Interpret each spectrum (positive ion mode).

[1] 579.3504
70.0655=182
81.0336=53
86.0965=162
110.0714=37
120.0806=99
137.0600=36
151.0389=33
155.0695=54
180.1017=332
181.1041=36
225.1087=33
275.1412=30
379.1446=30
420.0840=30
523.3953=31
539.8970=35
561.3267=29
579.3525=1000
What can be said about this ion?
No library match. Formula: undetermined. By mass alone: 120.0806 C8H10N+, 110.0714 C5H8N3+, 86.0965 C5H12N+, 81.0336 C5H5O+, 70.0655 C4H8N+. Possible markers: 120.0806 (phenylalanine immonium), 86.0965 (leucine or isoleucine immonium), 70.0655 (proline immonium). Retention 3.7 min.

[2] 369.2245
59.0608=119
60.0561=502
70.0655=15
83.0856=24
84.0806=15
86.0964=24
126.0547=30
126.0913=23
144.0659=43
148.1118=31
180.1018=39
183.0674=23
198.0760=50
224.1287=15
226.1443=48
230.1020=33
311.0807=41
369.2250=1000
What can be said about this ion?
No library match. Ranked ion formulas (unconfirmed): C16H29N6O4+ (92% of fragment height). By mass alone: 148.1118 C10H14N+, 144.0659 C6H10NO3+, 59.0608 C2H7N2+. Retention 3.6 min.

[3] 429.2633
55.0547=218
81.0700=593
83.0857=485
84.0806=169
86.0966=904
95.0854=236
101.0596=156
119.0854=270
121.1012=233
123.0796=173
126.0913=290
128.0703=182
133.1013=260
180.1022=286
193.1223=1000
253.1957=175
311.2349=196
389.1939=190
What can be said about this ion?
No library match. Formula: undetermined. By mass alone: 133.1013 C10H13+, 126.0913 C7H12NO+, 121.1012 C9H13+, 119.0854 C9H11+, 101.0596 C5H9O2+, 95.0854 C7H11+, 86.0966 C5H12N+, 84.0806 C5H10N+, 83.0857 C6H11+, 81.0700 C6H9+, 55.0547 C4H7+. Possible markers: 86.0966 (leucine or isoleucine immonium), 84.0806 (lysine or pipecolate immonium). Retention 3.9 min.

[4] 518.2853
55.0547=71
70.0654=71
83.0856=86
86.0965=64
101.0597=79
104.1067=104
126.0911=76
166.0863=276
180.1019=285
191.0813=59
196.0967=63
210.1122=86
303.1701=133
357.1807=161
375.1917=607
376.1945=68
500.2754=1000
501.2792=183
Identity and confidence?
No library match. Ranked ion formulas (unconfirmed): C27H40N3O7+ (91% of fragment height). The first would be C27H39N3O7 as [M+H]+. Under C27H40N3O7+: main product ions: 500.2754 C27H38N3O6+, 375.1917 C20H27N2O5+, 357.1807 C20H25N2O4+, 303.1701 C17H23N2O3+, 210.1122 C11H16NO3+, 196.0967 C10H14NO3+, 191.0813 C10H11N2O2+, 180.1019 C10H14NO2+, 166.0863 C9H12NO2+, 126.0911 C7H12NO+, 104.1067 C5H14NO+, 101.0597 C5H9O2+, 86.0965 C5H12N+, 83.0856 C6H11+, 70.0654 C4H8N+, 55.0547 C4H7+. Mass differences fit H2O to 500.2754. Retention 3.8 min.

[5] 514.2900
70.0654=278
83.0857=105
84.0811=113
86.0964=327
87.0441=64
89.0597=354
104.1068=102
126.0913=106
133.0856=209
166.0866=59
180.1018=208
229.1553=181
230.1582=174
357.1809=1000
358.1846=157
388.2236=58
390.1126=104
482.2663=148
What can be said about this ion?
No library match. Ranked ion formulas (unconfirmed): C28H40N3O6+ (86% of fragment height); C24H46NNaO7P+ (91% of fragment height). By mass alone: 126.0913 C7H12NO+, 104.1068 C5H14NO+, 89.0597 C4H9O2+, 87.0441 C4H7O2+, 86.0964 C5H12N+, 84.0811 C5H10N+, 83.0857 C6H11+, 70.0654 C4H8N+. Possible markers: 89.0597 (polyethylene glycol unit), 86.0964 (leucine or isoleucine immonium), 70.0654 (proline immonium). Retention 3.6 min.

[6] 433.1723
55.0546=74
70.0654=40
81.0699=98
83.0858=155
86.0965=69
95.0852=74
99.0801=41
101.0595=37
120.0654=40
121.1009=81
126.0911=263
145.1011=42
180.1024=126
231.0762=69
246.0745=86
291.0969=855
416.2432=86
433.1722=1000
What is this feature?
Tentatively COc1cc(C=CC(=O)NCCCCNC(=O)C=Cc2ccc(O)cc2)ccc1O (C23H26N2O5, [M+Na]+). Class: Cinnamic acids and derivatives. This ion alone may not settle the call. Confidence 0.60. Retention 3.8 min.
Fragment ions: m/z 433.1722 C23H26N2NaO5+ (precursor) | m/z 291.0969 C14H15N2O5+ | m/z 246.0745 C11H13NNaO4+ | m/z 231.0762 C12H11N2O3+ | m/z 180.1024 C10H14NO2+ | m/z 145.1011 C11H13+ | m/z 126.0911 C7H12NO+ | m/z 121.1009 C9H13+ | m/z 120.0654 C4H10NO3+ | m/z 101.0595 C5H9O2+ | m/z 99.0801 C6H11O+ | m/z 95.0852 C7H11+ | m/z 86.0965 C5H12N+ | m/z 83.0858 C6H11+ | m/z 81.0699 C6H9+ | m/z 70.0654 C4H8N+ | m/z 55.0546 C4H7+

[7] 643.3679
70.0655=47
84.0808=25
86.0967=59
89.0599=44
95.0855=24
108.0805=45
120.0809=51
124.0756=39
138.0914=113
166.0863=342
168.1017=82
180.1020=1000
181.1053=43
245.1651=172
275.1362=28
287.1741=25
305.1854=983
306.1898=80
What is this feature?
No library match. Formula: undetermined. By mass alone: 138.0914 C8H12NO+, 120.0809 C8H10N+, 86.0967 C5H12N+. Retention 3.5 min.

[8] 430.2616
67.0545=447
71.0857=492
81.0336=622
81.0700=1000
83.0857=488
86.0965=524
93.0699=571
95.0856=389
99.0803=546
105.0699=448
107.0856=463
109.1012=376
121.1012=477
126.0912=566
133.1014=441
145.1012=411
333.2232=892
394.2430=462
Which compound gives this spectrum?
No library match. Ranked ion formulas (unconfirmed): C22H40NO5S+ (100% of fragment height). Under C22H40NO5S+: assigned ions: 394.2430 C22H36NO3S+, 333.2232 C21H33OS+, 145.1012 C11H13+, 133.1014 C10H13+, 126.0912 C7H12NO+, 121.1012 C9H13+, 109.1012 C8H13+, 107.0856 C8H11+, 105.0699 C8H9+, 99.0803 C6H11O+, 95.0856 C7H11+, 93.0699 C7H9+, 86.0965 C5H12N+, 83.0857 C6H11+, 81.0700 C6H9+, 81.0336 C5H5O+, 71.0857 C5H11+, 67.0545 C5H7+. Retention 3.8 min.

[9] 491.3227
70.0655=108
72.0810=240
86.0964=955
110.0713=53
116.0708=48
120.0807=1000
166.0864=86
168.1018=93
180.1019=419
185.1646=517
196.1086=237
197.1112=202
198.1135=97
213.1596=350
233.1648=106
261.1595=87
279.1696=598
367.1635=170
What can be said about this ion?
[M+H]+ of C26H42N4O5; a weak lead is CC(C)CC(N)C(=O)NC(CC(C)C)C(=O)NC(C(=O)NC(Cc1ccccc1)C(=O)O)C(C)C or something close to it. Class: Polypeptides. Confidence 0.52. Retention 3.7 min.
Fragment ions: m/z 279.1696 C15H23N2O3+ | m/z 261.1595 C15H21N2O2+ | m/z 233.1648 C14H21N2O+ | m/z 213.1596 C11H21N2O2+ | m/z 196.1086 C9H14N3O2+ | m/z 185.1646 C10H21N2O+ | m/z 180.1019 C10H14NO2+ | m/z 168.1018 C9H14NO2+ | m/z 166.0864 C9H12NO2+ | m/z 120.0807 C8H10N+ | m/z 116.0708 C5H10NO2+ | m/z 110.0713 C5H8N3+ | m/z 86.0964 C5H12N+ | m/z 72.0810 C4H10N+ | m/z 70.0655 C4H8N+

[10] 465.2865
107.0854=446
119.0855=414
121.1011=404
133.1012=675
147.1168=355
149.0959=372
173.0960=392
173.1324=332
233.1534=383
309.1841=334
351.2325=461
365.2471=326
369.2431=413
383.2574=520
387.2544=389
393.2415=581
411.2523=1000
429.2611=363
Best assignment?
C26H41O7+; most likely C26H40O7 as [M+H]+. No structure assigned. Confidence 0.82. Retention 3.9 min.
Fragment ions: m/z 411.2523 C26H35O4+ | m/z 393.2415 C26H33O3+ | m/z 387.2544 C24H35O4+ | m/z 383.2574 C25H35O3+ | m/z 369.2431 C24H33O3+ | m/z 365.2471 C25H33O2+ | m/z 351.2325 C24H31O2+ | m/z 233.1534 C15H21O2+ | m/z 173.1324 C13H17+ | m/z 173.0960 C12H13O+ | m/z 149.0959 C10H13O+ | m/z 147.1168 C11H15+ | m/z 133.1012 C10H13+ | m/z 121.1011 C9H13+ | m/z 119.0855 C9H11+ | m/z 107.0854 C8H11+

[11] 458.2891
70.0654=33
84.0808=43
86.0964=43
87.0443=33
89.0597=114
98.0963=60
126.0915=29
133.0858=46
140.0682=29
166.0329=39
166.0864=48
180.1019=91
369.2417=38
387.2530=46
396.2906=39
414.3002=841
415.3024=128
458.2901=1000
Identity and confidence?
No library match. Ranked ion formulas (unconfirmed): C27H40NO5+ (82% of fragment height). Under C27H40NO5+: assigned ions: 414.3002 C26H40NO3+, 396.2906 C26H38NO2+, 387.2530 C24H35O4+, 369.2417 C24H33O3+, 180.1019 C10H14NO2+, 166.0864 C9H12NO2+, 98.0963 C6H12N+, 86.0964 C5H12N+, 84.0808 C5H10N+. Mass differences fit CO2 to 414.3002. Retention 3.6 min.

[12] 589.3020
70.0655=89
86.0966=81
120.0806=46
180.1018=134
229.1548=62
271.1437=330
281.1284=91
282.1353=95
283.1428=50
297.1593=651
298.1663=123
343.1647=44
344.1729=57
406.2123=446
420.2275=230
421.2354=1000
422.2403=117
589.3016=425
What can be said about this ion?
C33H41N4O6+; most likely C33H40N4O6 as [M+H]+. No structure assigned. Class: Tetrapyrroles and derivatives. Confidence 0.71. Retention 3.7 min.
Structure candidates for C33H40N4O6 [M+H]+, most likely first: C=CC1=C(C)C(CC2=NC(=Cc3[nH]c(CC4NC(=O)C(C)=C4CC)c(C)c3CCC(=O)O)C(CCC(=O)O)=C2C)NC1=O 15% | something else 85%
Fragment ions: m/z 589.3016 C33H41N4O6+ (precursor) | m/z 420.2275 C25H30N3O3+ | m/z 406.2123 C24H28N3O3+ | m/z 343.1647 C19H23N2O4+ | m/z 298.1663 C15H24NO5+ | m/z 297.1593 C18H21N2O2+ | m/z 283.1428 C17H19N2O2+ | m/z 281.1284 C17H17N2O2+ | m/z 271.1437 C16H19N2O2+ | m/z 229.1548 C11H21N2O3+ | m/z 180.1018 C10H14NO2+ | m/z 120.0806 C8H10N+ | m/z 86.0966 C5H12N+ | m/z 70.0655 C4H8N+

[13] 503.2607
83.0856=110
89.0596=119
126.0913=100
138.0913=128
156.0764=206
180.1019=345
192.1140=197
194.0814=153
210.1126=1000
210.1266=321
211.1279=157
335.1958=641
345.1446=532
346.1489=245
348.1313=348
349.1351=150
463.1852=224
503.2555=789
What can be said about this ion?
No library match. Formula: undetermined. By mass alone: 156.0764 C6H10N3O2+, 138.0913 C8H12NO+, 126.0913 C7H12NO+, 89.0596 C4H9O2+, 83.0856 C6H11+. Retention 3.8 min.

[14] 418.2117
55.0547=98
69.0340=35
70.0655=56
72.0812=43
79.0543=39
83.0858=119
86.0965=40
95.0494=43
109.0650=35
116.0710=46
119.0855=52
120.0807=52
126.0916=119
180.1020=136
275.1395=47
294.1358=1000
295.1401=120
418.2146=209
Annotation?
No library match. Ranked ion formulas (unconfirmed): C25H28N3O3+ (94% of fragment height). The first would be C25H27N3O3 as [M+H]+. Under C25H28N3O3+: assigned ions: 275.1395 C15H19N2O3+, 180.1020 C10H14NO2+, 126.0916 C7H12NO+, 120.0807 C8H10N+, 119.0855 C9H11+, 116.0710 C5H10NO2+, 95.0494 C6H7O+, 86.0965 C5H12N+, 83.0858 C6H11+, 72.0812 C4H10N+, 70.0655 C4H8N+, 55.0547 C4H7+. Retention 3.7 min.

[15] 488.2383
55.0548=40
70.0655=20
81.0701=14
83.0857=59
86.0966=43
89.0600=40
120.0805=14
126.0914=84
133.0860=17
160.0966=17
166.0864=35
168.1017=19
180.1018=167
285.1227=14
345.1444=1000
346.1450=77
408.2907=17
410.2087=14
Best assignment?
Ion formula probably C25H34N3O7+. Confidence 0.68. Retention 3.8 min.
Fragment ions: m/z 345.1444 C18H21N2O5+ | m/z 180.1018 C10H14NO2+ | m/z 126.0914 C7H12NO+ | m/z 86.0966 C5H12N+ | m/z 83.0857 C6H11+

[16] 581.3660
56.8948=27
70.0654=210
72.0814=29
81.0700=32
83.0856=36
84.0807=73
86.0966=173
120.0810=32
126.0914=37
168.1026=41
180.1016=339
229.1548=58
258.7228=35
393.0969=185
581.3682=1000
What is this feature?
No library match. Formula: undetermined. By mass alone: 168.1026 C9H14NO2+, 126.0914 C7H12NO+, 120.0810 C8H10N+, 86.0966 C5H12N+, 84.0807 C5H10N+, 83.0856 C6H11+, 81.0700 C6H9+, 72.0814 C4H10N+, 70.0654 C4H8N+. Possible markers: 86.0966 (leucine or isoleucine immonium), 84.0807 (lysine or pipecolate immonium), 70.0654 (proline immonium). Retention 3.7 min.

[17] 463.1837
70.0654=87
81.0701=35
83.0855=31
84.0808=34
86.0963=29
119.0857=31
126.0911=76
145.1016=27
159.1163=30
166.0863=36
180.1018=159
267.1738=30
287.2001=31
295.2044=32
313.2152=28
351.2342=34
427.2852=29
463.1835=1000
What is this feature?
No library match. Formula: undetermined. By mass alone: 159.1163 C12H15+, 145.1016 C11H13+, 119.0857 C9H11+, 86.0963 C5H12N+, 84.0808 C5H10N+, 83.0855 C6H11+, 81.0701 C6H9+, 70.0654 C4H8N+. Possible markers: 86.0963 (leucine or isoleucine immonium), 84.0808 (lysine or pipecolate immonium), 70.0654 (proline immonium). Retention 3.7 min.

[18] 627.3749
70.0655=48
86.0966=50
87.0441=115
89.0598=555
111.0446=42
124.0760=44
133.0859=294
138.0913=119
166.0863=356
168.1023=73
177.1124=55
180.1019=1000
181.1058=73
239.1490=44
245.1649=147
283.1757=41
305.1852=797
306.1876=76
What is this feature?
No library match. Formula: undetermined. By mass alone: 138.0913 C8H12NO+, 133.0859 C6H13O3+, 89.0598 C4H9O2+, 87.0441 C4H7O2+. Possible markers: 133.0859 (polyethylene glycol unit), 89.0598 (polyethylene glycol unit). Retention 3.4 min.

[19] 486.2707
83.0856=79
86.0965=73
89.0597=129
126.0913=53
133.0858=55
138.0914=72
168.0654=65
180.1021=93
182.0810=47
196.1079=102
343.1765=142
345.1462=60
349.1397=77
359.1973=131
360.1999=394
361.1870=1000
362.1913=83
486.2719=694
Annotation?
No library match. Formula: undetermined. By mass alone: 138.0914 C8H12NO+, 126.0913 C7H12NO+, 89.0597 C4H9O2+, 86.0965 C5H12N+, 83.0856 C6H11+. Retention 3.6 min.

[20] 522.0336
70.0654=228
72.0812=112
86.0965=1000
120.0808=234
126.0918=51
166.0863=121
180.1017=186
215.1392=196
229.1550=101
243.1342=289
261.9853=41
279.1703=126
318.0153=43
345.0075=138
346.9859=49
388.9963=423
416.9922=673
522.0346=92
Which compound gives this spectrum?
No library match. Formula: undetermined. By mass alone: 126.0918 C7H12NO+, 120.0808 C8H10N+, 86.0965 C5H12N+, 72.0812 C4H10N+, 70.0654 C4H8N+. Possible markers: 120.0808 (phenylalanine immonium), 86.0965 (leucine or isoleucine immonium), 70.0654 (proline immonium). Retention 3.4 min.

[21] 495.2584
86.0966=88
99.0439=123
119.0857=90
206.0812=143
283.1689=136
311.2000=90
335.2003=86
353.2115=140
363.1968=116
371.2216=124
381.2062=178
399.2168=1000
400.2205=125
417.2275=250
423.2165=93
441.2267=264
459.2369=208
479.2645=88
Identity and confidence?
C26H39O9+; most likely C26H38O9 as [M+H]+. No structure assigned. Confidence 0.70. Retention 3.5 min.
Fragment ions: m/z 459.2369 C26H35O7+ | m/z 441.2267 C26H33O6+ | m/z 423.2165 C26H31O5+ | m/z 417.2275 C24H33O6+ | m/z 399.2168 C24H31O5+ | m/z 381.2062 C24H29O4+ | m/z 371.2216 C23H31O4+ | m/z 363.1968 C24H27O3+ | m/z 353.2115 C23H29O3+ | m/z 335.2003 C23H27O2+ | m/z 311.2000 C21H27O2+ | m/z 283.1689 C19H23O2+ | m/z 119.0857 C9H11+ | m/z 99.0439 C5H7O2+

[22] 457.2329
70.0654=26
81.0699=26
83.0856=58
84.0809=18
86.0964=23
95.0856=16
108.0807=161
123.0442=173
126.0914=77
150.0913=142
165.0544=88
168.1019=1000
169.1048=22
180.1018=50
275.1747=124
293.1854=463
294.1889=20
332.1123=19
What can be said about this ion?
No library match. Ranked ion formulas (unconfirmed): C25H33N2O6+ (93% of fragment height). Under C25H33N2O6+: assigned ions: 293.1854 C16H25N2O3+, 275.1747 C16H23N2O2+, 180.1018 C10H14NO2+, 168.1019 C9H14NO2+, 165.0544 C9H9O3+, 150.0913 C9H12NO+, 126.0914 C7H12NO+, 123.0442 C7H7O2+, 108.0807 C7H10N+, 83.0856 C6H11+. Retention 4.0 min.

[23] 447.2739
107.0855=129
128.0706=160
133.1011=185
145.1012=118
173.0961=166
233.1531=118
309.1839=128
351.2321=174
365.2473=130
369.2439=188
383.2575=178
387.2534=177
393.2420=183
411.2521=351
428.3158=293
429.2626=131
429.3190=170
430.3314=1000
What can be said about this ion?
The ion is C26H39O6+. Confidence 0.99. Retention 3.9 min.
Fragment ions: m/z 429.2626 C26H37O5+ | m/z 411.2521 C26H35O4+ | m/z 393.2420 C26H33O3+ | m/z 387.2534 C24H35O4+ | m/z 383.2575 C25H35O3+ | m/z 369.2439 C24H33O3+ | m/z 365.2473 C25H33O2+ | m/z 351.2321 C24H31O2+ | m/z 233.1531 C15H21O2+ | m/z 173.0961 C12H13O+ | m/z 145.1012 C11H13+ | m/z 133.1011 C10H13+ | m/z 107.0855 C8H11+

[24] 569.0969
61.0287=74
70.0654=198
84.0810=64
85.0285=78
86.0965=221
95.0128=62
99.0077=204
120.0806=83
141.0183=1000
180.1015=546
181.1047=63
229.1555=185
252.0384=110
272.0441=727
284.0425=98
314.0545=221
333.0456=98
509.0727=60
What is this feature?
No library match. Formula: undetermined. By mass alone: 120.0806 C8H10N+, 99.0077 C4H3O3+, 95.0128 C5H3O2+, 86.0965 C5H12N+, 85.0285 C4H5O2+, 84.0810 C5H10N+, 70.0654 C4H8N+, 61.0287 C2H5O2+. Possible markers: 86.0965 (leucine or isoleucine immonium), 70.0654 (proline immonium). Retention 3.8 min.

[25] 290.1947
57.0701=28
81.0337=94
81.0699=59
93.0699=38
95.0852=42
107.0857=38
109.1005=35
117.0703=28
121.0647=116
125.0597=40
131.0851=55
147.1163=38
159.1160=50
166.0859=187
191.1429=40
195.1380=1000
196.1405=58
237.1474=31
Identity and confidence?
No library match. Ranked ion formulas (unconfirmed): C14H28NO5+ (83% of fragment height). By mass alone: 131.0851 C10H11+, 81.0699 C6H9+, 81.0337 C5H5O+. Retention 3.9 min.

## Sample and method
Sample origin: Homo sapiens
Mass spectrometer: Q Exactive
Treatment: stored dry (no buffer)
Method: C18 RP UHPLC positive, Q Exactive
Material: stool
Project: Neurogerm Core buffer-stored samples.
